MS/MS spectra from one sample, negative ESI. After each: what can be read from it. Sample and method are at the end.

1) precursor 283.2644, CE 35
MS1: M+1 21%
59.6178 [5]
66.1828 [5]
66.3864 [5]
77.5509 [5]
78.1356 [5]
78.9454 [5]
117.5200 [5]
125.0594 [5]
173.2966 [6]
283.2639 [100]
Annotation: Ion formula C18H35O2-; adduct and structure open. A better scan would help confirm this. Retention 9.5 min.

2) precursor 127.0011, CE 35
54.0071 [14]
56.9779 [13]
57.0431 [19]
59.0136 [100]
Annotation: Ion C3H4NaO4-, likely [M+Na-2H]- of C3H6O4; structure open. Another ion of the same compound would help confirm this. Confidence 0.77. Retention 9.5 min.

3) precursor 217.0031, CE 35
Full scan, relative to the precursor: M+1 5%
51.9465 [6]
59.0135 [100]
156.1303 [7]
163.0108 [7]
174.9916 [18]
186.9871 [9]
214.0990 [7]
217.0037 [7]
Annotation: Losses from the precursor: C2H2O to 174.9916. Retention 9.5 min.

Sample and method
Organism: Vibrio cholerae
MS platform: Thermo Fusion Orbitrap
This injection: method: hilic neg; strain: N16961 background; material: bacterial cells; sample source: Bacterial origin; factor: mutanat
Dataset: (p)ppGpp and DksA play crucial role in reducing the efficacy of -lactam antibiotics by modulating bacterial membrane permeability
